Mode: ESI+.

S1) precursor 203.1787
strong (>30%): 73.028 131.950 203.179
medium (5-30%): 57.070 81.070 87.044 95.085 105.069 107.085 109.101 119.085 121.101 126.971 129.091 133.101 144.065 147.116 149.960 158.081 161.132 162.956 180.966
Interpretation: Ion formula C15H23+; adduct and structure open. Retention time: 9.0 min.

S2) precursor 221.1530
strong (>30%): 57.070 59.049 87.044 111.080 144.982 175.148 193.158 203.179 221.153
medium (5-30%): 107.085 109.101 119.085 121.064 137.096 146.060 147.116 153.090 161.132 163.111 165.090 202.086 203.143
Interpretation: Likely formula C14H20O2 ([M+H]+, ion C14H21O2+). (p = 0.90). Retention time: 9.0 min.
Peaks: 221.153: C14H21O2+ precursor; 203.143: C14H19O+ (H2O lost); 193.158: C13H21O+ (CO lost); 175.148: C13H19+ (CH2O2 lost); 165.090: C10H13O2+ (C4H8 lost); 163.111: C11H15O+ (C3H6O lost); 161.132: C12H17+ (C2H4O2 lost); 153.090: C9H13O2+ (C5H8 lost); 147.116: C11H15+ (C3H6O2 lost); 137.096: C9H13O+ (C5H8O lost); 121.064: C8H9O+; 119.085: C9H11+; 111.080: C7H11O+; 109.101: C8H13+; 107.085: C8H11+; 87.044: C4H7O2+; 59.049: C3H7O+; 57.070: C4H9+

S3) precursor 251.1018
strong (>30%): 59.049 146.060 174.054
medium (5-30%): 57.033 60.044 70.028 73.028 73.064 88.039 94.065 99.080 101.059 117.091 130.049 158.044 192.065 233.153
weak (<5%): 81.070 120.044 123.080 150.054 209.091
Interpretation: Tentatively 2-acetamido-4-(2-aminophenyl)-4-oxobutanoic acid, CC(=O)NC(CC(=O)c1ccccc1N)C(=O)O (C12H14N2O4, [M+H]+). (p = 0.69). Retention time: 9.0 min.
Peaks: 209.091: C10H13N2O3+ (C2H2O lost); 192.065: C10H10NO3+ (C2H5NO lost); 174.054: C10H8NO2+ (C2H7NO2 lost); 158.044: C6H8NO4+ (C6H7N lost); 150.054: C8H8NO2+; 146.060: C9H8NO+; 130.049: C5H8NO3+; 123.080: C8H11O+; 120.044: C7H6NO+; 101.059: C5H9O2+; 99.080: C6H11O+; 94.065: C6H8N+; 88.039: C3H6NO2+; 81.070: C6H9+; 73.064: C4H9O+; 73.028: C3H5O2+; 70.028: C3H4NO+; 60.044: C2H6NO+; 59.049: C3H7O+; 57.033: C3H5O+
Possible structures for C12H14N2O4 [M+H]+ (probability): 2-acetamido-4-(2-aminophenyl)-4-oxobutanoic acid, CC(=O)NC(CC(=O)c1ccccc1N)C(=O)O 0.69; something else 0.31

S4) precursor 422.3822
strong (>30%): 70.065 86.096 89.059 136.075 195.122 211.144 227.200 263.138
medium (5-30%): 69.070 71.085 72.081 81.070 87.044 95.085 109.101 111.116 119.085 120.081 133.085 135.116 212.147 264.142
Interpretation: Tentative composition C23H52NO5+. The call may need more than this one scan. (p = 0.51). Retention time: 9.0 min.
Peaks: 227.200: C14H27O2+; 195.122: C8H19O5+; 135.116: C10H15+; 119.085: C9H11+; 111.116: C8H15+; 109.101: C8H13+; 95.085: C7H11+; 87.044: C4H7O2+; 81.070: C6H9+; 71.085: C5H11+; 69.070: C5H9+

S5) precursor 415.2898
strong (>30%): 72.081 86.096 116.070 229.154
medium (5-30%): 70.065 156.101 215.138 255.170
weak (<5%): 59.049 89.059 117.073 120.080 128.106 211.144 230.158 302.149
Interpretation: Tentative composition C20H39N4O5+. The call may need more than this one scan. (p = 0.64). Retention time: 9.0 min.
Peaks: 255.170: C13H23N2O3+; 229.154: C11H21N2O3+; 215.138: C10H19N2O3+; 211.144: C11H19N2O2+; 156.101: C8H14NO2+; 116.070: C5H10NO2+; 86.096: C5H12N+; 72.081: C4H10N+; 70.065: C4H8N+

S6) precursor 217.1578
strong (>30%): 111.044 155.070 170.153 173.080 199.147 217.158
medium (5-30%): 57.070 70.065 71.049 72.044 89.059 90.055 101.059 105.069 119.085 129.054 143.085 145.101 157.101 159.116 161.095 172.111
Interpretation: Neutral losses: H2O to 199.147, C4H8 to 161.095. Low-mass fragments fit 172.111 C12H14N+, 159.116 C12H15+, 157.101 C12H13+, 145.101 C11H13+, 143.085 C11H11+, 119.085 C9H11+, 105.069 C8H9+, 71.049 C4H7O+, 57.070 C4H9+. Retention time: 9.0 min.

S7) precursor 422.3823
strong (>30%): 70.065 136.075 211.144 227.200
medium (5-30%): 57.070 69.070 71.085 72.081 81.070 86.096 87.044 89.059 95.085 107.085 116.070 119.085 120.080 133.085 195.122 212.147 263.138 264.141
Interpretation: Tentative composition C23H52NO5+. The call may need more than this one scan. (p = 0.64). Retention time: 9.0 min.
Peaks: 227.200: C14H27O2+; 195.122: C8H19O5+; 119.085: C9H11+; 107.085: C8H11+; 95.085: C7H11+; 87.044: C4H7O2+; 81.070: C6H9+; 71.085: C5H11+; 69.070: C5H9+; 57.070: C4H9+

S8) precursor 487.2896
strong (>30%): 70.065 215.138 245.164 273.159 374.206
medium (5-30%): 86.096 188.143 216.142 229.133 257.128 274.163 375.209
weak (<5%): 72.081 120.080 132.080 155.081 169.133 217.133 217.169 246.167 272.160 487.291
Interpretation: Likely formula C26H38N4O5 ([M+H]+, ion C26H39N4O5+). (p = 0.88). Retention time: 9.0 min.
Peaks: 487.291: C26H39N4O5+ precursor; 374.206: C20H28N3O4+; 273.159: C16H21N2O2+; 272.160: C12H22N3O4+; 257.128: C15H17N2O2+; 245.164: C15H21N2O+; 229.133: C14H17N2O+; 215.138: C10H19N2O3+; 188.143: C13H18N+; 132.080: C9H10N+; 86.096: C5H12N+; 70.065: C4H8N+

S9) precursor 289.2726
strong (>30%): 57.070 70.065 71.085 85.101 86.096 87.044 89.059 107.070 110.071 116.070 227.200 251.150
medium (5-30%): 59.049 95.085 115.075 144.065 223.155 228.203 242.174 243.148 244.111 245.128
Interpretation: Low-mass fragments fit 107.070 C4H11O3+, 89.059 C4H9O2+, 87.044 C4H7O2+, 86.096 C5H12N+, 85.101 C6H13+, 71.085 C5H11+, 70.065 C4H8N+, 59.049 C3H7O+, 57.070 C4H9+. Retention time: 9.0 min.

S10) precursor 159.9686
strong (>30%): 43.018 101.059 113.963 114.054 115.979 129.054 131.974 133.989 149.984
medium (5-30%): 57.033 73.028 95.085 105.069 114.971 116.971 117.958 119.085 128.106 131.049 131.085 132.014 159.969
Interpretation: Probably not a sample metabolite as such: iron adduct ion, FeC3H6NO3+. (p = 0.97). Retention time: 9.0 min.

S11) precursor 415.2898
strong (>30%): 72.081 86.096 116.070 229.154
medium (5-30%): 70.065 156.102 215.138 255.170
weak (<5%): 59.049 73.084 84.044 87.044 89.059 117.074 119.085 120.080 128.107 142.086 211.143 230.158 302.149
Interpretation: Formula candidates: C20H39N4O5+, score 0.58. Top candidate: [M+H]+ of C20H38N4O5. Assuming C20H39N4O5+: assigned ions: 255.170 C13H23N2O3+, 229.154 C11H21N2O3+, 215.138 C10H19N2O3+, 211.143 C11H19N2O2+, 156.102 C8H14NO2+, 116.070 C5H10NO2+, 86.096 C5H12N+, 72.081 C4H10N+, 70.065 C4H8N+. Retention time: 9.0 min.

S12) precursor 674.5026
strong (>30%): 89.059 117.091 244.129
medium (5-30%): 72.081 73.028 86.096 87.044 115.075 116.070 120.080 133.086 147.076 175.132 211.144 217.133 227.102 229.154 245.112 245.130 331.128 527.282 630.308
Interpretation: Ion formula C33H72NO12+; adduct and structure open. (p = 0.91). Retention time: 9.0 min.
Peaks: 175.132: C9H19O3+; 133.086: C6H13O3+; 117.091: C6H13O2+; 115.075: C6H11O2+; 89.059: C4H9O2+; 87.044: C4H7O2+; 73.028: C3H5O2+

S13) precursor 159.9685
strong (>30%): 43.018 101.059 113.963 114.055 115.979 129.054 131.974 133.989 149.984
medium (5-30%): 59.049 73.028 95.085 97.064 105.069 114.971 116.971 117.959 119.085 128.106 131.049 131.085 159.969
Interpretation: Probably not a sample metabolite as such: iron adduct ion, FeC3H6NO3+. (p = 0.97). Retention time: 9.0 min.

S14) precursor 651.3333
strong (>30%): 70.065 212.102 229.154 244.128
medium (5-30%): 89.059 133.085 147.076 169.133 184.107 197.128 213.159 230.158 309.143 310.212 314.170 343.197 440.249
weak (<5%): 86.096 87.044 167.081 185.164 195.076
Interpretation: Low-mass fragments fit 169.133 C9H17N2O+, 147.076 C5H11N2O3+, 133.085 C6H13O3+, 89.059 C4H9O2+, 70.065 C4H8N+. Retention time: 9.0 min.

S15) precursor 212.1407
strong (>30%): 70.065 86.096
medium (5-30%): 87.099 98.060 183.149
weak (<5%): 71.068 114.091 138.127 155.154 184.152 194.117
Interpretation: Low-mass fragments fit 98.060 C5H8NO+, 86.096 C5H12N+, 70.065 C4H8N+. Retention time: 9.0 min.

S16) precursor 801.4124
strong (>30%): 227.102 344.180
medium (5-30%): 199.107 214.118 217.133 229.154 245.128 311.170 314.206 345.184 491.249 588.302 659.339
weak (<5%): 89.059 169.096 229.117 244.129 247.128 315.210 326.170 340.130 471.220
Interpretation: Likely formula C38H56N8O11 ([M+H]+, ion C38H57N8O11+). (p = 0.90). Retention time: 9.0 min.
Peaks: 344.180: C15H26N3O6+; 326.170: C15H24N3O5+; 314.206: C15H28N3O4+; 311.170: C14H23N4O4+; 247.128: C10H19N2O5+; 245.128: C14H17N2O2+; 229.154: C11H21N2O3+; 229.117: C10H17N2O4+; 227.102: C10H15N2O4+; 217.133: C13H17N2O+; 214.118: C9H16N3O3+; 199.107: C9H15N2O3+
Possible structures for C38H56N8O11 [M+H]+ (probability): CC(N)C(=O)NC(C)C(=O)NC(C)C(=O)N1CCCC1C(=O)NC(Cc1ccccc1)C(=O)N1CCCC1C(=O)NC(CCC(=O)O)C(=O)NC(C(=O)O)C(C)C (in silico) 0.10; something else 0.90

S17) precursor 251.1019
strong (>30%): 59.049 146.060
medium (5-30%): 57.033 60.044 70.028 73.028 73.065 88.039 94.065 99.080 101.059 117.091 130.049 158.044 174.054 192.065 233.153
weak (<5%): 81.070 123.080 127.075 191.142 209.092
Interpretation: Tentatively 2-acetamido-4-(2-aminophenyl)-4-oxobutanoic acid, CC(=O)NC(CC(=O)c1ccccc1N)C(=O)O (C12H14N2O4, [M+H]+). (p = 0.68). Retention time: 9.0 min.
Peaks: 209.092: C10H13N2O3+ (C2H2O lost); 192.065: C10H10NO3+ (C2H5NO lost); 174.054: C10H8NO2+ (C2H7NO2 lost); 158.044: C6H8NO4+ (C6H7N lost); 146.060: C9H8NO+; 130.049: C5H8NO3+; 123.080: C8H11O+; 101.059: C5H9O2+; 99.080: C6H11O+; 94.065: C6H8N+; 88.039: C3H6NO2+; 73.065: C4H9O+; 73.028: C3H5O2+; 70.028: C3H4NO+; 60.044: C2H6NO+; 59.049: C3H7O+; 57.033: C3H5O+
Possible structures for C12H14N2O4 [M+H]+ (probability): 2-acetamido-4-(2-aminophenyl)-4-oxobutanoic acid, CC(=O)NC(CC(=O)c1ccccc1N)C(=O)O 0.68; something else 0.32

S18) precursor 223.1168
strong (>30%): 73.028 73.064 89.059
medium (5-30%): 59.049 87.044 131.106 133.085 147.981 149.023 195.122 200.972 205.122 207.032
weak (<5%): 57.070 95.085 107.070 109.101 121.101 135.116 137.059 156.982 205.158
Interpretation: Tentatively 2-[2-[2-(2-hydroxyethoxy)ethoxy]ethoxy]ethyl formate, O=COCCOCCOCCOCCO (C9H18O6, [M+H]+). (p = 0.50). Retention time: 9.0 min.
Peaks: 195.122: C8H19O5+ (CO lost); 133.085: C6H13O3+ (C3H6O3 lost); 131.106: C7H15O2+ (C2H4O4 lost); 89.059: C4H9O2+; 87.044: C4H7O2+; 73.064: C4H9O+; 73.028: C3H5O2+; 59.049: C3H7O+
Possible structures for C9H18O6 [M+H]+ (probability): 2-[2-[2-(2-hydroxyethoxy)ethoxy]ethoxy]ethyl formate, O=COCCOCCOCCOCCO 0.50; something else 0.50

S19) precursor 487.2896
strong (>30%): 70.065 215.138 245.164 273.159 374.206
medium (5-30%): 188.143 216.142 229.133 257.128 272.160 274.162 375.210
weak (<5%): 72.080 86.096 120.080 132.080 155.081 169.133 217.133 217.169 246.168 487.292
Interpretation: Likely formula C26H38N4O5 ([M+H]+, ion C26H39N4O5+). (p = 0.88). Retention time: 9.0 min.
Peaks: 487.292: C26H39N4O5+ precursor; 374.206: C20H28N3O4+; 273.159: C16H21N2O2+; 272.160: C12H22N3O4+; 257.128: C15H17N2O2+; 245.164: C15H21N2O+; 229.133: C14H17N2O+; 215.138: C10H19N2O3+; 188.143: C13H18N+; 86.096: C5H12N+; 70.065: C4H8N+

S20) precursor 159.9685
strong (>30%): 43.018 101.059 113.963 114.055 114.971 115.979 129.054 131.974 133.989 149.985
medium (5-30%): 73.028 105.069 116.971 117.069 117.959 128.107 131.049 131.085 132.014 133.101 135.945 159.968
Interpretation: Probably not a sample metabolite as such: iron adduct ion, FeC3H6NO3+. (p = 0.97). Retention time: 9.0 min.

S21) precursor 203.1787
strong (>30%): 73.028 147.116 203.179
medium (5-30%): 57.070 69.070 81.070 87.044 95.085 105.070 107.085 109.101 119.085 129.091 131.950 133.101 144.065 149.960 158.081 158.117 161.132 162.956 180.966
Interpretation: Neutral losses: C3H6 to 161.132, C4H8 to 147.116. Low-mass fragments fit 161.132 C12H17+, 147.116 C11H15+, 133.101 C10H13+, 119.085 C9H11+, 109.101 C8H13+, 107.085 C8H11+, 105.070 C8H9+, 95.085 C7H11+, 81.070 C6H9+, 69.070 C5H9+, 57.070 C4H9+. Retention time: 9.0 min.

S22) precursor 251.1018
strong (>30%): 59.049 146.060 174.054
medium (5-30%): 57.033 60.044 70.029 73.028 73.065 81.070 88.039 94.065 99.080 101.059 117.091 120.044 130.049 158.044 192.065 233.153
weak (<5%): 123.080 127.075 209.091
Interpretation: Tentatively 2-acetamido-4-(2-aminophenyl)-4-oxobutanoic acid, CC(=O)NC(CC(=O)c1ccccc1N)C(=O)O (C12H14N2O4, [M+H]+). (p = 0.69). Retention time: 9.0 min.
Peaks: 209.091: C10H13N2O3+ (C2H2O lost); 192.065: C10H10NO3+ (C2H5NO lost); 174.054: C10H8NO2+ (C2H7NO2 lost); 158.044: C6H8NO4+ (C6H7N lost); 146.060: C9H8NO+; 130.049: C5H8NO3+; 127.075: C7H11O2+; 123.080: C8H11O+; 120.044: C7H6NO+; 101.059: C5H9O2+; 99.080: C6H11O+; 94.065: C6H8N+; 88.039: C3H6NO2+; 81.070: C6H9+; 73.065: C4H9O+; 73.028: C3H5O2+; 70.029: C3H4NO+; 60.044: C2H6NO+; 59.049: C3H7O+; 57.033: C3H5O+
Possible structures for C12H14N2O4 [M+H]+ (probability): 2-acetamido-4-(2-aminophenyl)-4-oxobutanoic acid, CC(=O)NC(CC(=O)c1ccccc1N)C(=O)O 0.69; something else 0.31

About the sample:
Sample origin: Archangium primigenium
Acquired on: Orbitrap Fusion
Method: Orbitrap Fusion
Title: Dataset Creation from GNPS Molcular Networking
